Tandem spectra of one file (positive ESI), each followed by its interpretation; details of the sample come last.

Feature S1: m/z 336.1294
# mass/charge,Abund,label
85.0286,20,C4H5O2+
88.0758,100,C4H10NO+
89.0797,5,
99.0447,3,
105.0193,7,C3H5O4+
109.0296,7,
120.0822,2,
127.0390,17,C6H7O3+
141.0927,5,
145.0509,2,
175.0869,12,
Annotation: Best ion formula, uncertain: C13H22NO9+. Confidence 0.68. Elutes at 1.6 min.

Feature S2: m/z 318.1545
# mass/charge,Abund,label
81.0346,7,C5H5O+
84.9604,5,
85.0286,100,C4H5O2+
86.0325,3,
86.0974,2,
91.0398,10,C3H7O3+
91.0554,2,
97.0285,22,C5H5O2+
99.0452,6,
103.0554,6,
109.0284,13,C6H5O2+
121.0649,31,C8H9O+
122.0686,5,
127.0391,43,C6H7O3+
145.0496,56,C6H9O4+
146.0540,3,
163.0621,6,
166.0520,3,
255.0208,3,
265.1114,7,
273.0304,3,
285.8961,3,
Annotation: [M+NH4]+ of C14H20O7; a weak lead is Salidroside, OCC1OC(OCCc2ccc(O)cc2)C(O)C(O)C1O or something close to it. Likely class: Organooxygen compounds. Confidence 0.66. Elutes at 1.6 min.
Chance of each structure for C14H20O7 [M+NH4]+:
- Salidroside, OCC1OC(OCCc2ccc(O)cc2)C(O)C(O)C1O, p=0.66
- OCCc1ccc(OC2OC(CO)C(O)C(O)C2O)cc1, p=0.09
- not listed, p=0.25

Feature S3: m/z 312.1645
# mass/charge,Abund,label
84.9607,15,
85.0286,100,C4H5O2+
88.0764,12,
89.0606,12,C4H9O2+
95.0499,7,C6H7O+
97.0288,27,C5H5O2+
103.0400,16,C4H7O3+
126.0678,15,
127.0405,29,
133.0876,15,
145.0497,42,C6H9O4+
147.0446,27,C9H7O2+
163.0620,8,
181.0863,17,C10H13O3+
192.9138,16,
210.9225,8,
220.9093,21,
230.1434,15,
238.9175,10,
248.9045,37,
266.9112,36,
296.1291,19,
Annotation: Likely formula C12H22O8 ([M+NH4]+, ion C12H26NO8+). Another ion of the same compound would help confirm this. Confidence 0.70. Elutes at 1.6 min.

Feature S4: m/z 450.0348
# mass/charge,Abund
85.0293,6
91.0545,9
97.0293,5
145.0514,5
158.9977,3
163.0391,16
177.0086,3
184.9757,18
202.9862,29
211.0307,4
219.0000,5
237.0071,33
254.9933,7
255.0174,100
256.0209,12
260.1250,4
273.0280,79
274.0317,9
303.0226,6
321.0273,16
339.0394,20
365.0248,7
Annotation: Fragments with one fitting formula: 91.0545 C7H7+, 85.0293 C4H5O2+. Formula candidates: C12H18N3NaO10PS+ (score 0.16, explains 100%). Elutes at 1.6 min.

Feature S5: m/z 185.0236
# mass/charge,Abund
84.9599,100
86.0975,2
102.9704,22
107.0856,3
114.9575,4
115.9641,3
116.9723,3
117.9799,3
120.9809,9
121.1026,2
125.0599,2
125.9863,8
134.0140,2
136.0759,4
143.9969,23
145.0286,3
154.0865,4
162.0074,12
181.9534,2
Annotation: Probably not a sample metabolite as such: calcium adduct ion, CaC5H9N2O3+. Confidence 0.93. Elutes at 1.6 min.

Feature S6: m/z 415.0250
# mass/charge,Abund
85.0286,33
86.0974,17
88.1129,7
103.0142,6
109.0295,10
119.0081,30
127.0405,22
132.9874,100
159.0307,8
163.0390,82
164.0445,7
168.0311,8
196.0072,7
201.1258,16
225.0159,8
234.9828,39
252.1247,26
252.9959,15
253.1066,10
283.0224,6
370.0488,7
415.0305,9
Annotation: Fragments with one fitting formula: 109.0295 C6H5O2+, 88.1129 C5H14N+, 86.0974 C5H12N+, 85.0286 C4H5O2+. Commonly read as 86.0974 (leucine or isoleucine immonium), though other structures fit. Elutes at 1.7 min.

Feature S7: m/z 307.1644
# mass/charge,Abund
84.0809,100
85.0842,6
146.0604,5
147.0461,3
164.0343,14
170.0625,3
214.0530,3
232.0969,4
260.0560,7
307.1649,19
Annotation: Fragments with one fitting formula: 84.0809 C5H10N+. Commonly read as 84.0809 (lysine or pipecolate immonium), though other structures fit. Formula candidates: C16H23N2O4+ (score 0.10, explains 57%). Elutes at 1.7 min.

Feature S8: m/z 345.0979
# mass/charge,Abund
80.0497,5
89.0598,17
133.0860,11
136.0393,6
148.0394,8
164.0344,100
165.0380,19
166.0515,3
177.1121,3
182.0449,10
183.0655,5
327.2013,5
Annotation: Fragments with one fitting formula: 89.0598 C4H9O2+, 80.0497 C5H6N+. Commonly read as 89.0598 (polyethylene glycol unit), though other structures fit. Elutes at 1.8 min.

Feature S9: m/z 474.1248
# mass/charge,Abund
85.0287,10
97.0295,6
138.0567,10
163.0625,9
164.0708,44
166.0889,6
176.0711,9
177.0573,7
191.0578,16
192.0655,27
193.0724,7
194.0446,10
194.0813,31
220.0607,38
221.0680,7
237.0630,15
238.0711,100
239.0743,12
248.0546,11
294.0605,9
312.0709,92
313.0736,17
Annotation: Mass differences fit C6H10O5 to 312.0709. Formula candidates: C19H24NO13+ (score 0.74, explains 92%). The first would be C19H20O13 as [M+NH4]+. Under C19H24NO13+: fragments: 312.0709 C13H14NO8+, 294.0605 C13H12NO7+, 248.0546 C12H10NO5+, 238.0711 C11H12NO5+, 220.0607 C11H10NO4+, 194.0813 C10H12NO3+, 194.0446 C9H8NO4+, 192.0655 C10H10NO3+, 176.0711 C10H10NO2+, 164.0708 C9H10NO2+, 85.0287 C4H5O2+. Elutes at 1.8 min.

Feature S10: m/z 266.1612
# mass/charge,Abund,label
81.0708,3,
84.0816,2,
84.9599,33,
86.0973,2,
102.9705,4,
120.9821,2,
129.1038,3,
136.0619,100,C5H6N5+
137.0663,6,
194.0469,2,
209.0813,4,
220.9100,2,
226.0094,18,
234.1351,40,C11H16N5O+ (CH4O lost)
235.1383,7,
240.0217,2,
244.0194,5,
247.9904,3,
266.1612,83,C12H20N5O2+ precursor
Annotation: Best ion formula, uncertain: C12H20N5O2+. Confidence 0.51. Elutes at 1.8 min.

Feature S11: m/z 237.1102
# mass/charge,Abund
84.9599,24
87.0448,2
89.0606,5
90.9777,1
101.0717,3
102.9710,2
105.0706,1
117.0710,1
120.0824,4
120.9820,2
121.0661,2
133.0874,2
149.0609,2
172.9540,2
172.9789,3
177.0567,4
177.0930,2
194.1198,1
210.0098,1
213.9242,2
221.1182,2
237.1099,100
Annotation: Fragments with one fitting formula: 101.0717 C4H9N2O+, 89.0606 C4H9O2+, 87.0448 C4H7O2+. Commonly read as 89.0606 (polyethylene glycol unit), though other structures fit. Elutes at 1.8 min.

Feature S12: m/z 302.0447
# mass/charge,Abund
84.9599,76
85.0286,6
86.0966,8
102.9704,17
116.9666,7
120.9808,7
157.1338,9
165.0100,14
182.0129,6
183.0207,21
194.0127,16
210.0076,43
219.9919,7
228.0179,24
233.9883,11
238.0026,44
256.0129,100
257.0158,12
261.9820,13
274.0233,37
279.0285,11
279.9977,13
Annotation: Probably not a sample metabolite as such: calcium adduct ion, CaC12H15O5Na+. Confidence 0.56. Elutes at 1.8 min.

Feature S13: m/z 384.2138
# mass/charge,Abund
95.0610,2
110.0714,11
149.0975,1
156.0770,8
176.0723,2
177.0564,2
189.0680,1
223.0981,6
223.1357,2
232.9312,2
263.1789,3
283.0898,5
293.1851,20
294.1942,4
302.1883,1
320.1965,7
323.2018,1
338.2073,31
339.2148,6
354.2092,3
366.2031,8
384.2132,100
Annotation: Mass differences fit H2O to 366.2031, CH2O2 to 338.2073, CH2O2 + H2O to 320.1965. Formula candidates: C18H30N3O6+ (score 0.79, explains 76%). The first would be C18H29N3O6 as [M+H]+. Under C18H30N3O6+: main product ions: 366.2031 C18H28N3O5+, 338.2073 C17H28N3O4+, 320.1965 C17H26N3O3+, 302.1883 C17H24N3O2+, 293.1851 C16H25N2O3+, 223.0981 C12H15O4+, 156.0770 C6H10N3O2+, 110.0714 C5H8N3+, 95.0610 C5H7N2+. Elutes at 1.8 min.

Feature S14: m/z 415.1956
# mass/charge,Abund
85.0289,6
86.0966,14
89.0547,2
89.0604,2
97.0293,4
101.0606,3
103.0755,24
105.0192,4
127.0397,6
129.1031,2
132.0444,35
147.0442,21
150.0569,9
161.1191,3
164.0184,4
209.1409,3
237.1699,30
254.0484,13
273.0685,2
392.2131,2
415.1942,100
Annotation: Fragments with one fitting formula: 129.1031 C6H13N2O+, 127.0397 C6H7O3+, 105.0192 C3H5O4+, 101.0606 C5H9O2+, 97.0293 C5H5O2+, 89.0604 C4H9O2+, 86.0966 C5H12N+, 85.0289 C4H5O2+. Commonly read as 86.0966 (leucine or isoleucine immonium), though other structures fit. Elutes at 1.9 min.

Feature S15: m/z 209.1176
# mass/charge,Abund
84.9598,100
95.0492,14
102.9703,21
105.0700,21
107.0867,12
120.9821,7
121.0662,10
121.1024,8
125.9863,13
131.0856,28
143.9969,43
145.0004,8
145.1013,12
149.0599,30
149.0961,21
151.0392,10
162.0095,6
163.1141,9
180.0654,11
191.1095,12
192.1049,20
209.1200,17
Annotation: Ion formula C12H17O3+; adduct and structure open. Some main peaks are unassigned, so the spectrum may be mixed. Elutes at 1.9 min.

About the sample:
Organism or sample type: Zea mays
MS platform: Q-Exactive
Preparation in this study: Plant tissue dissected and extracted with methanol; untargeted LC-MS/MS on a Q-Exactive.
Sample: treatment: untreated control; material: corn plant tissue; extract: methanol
Project: Corn-Bacillus Interaction V
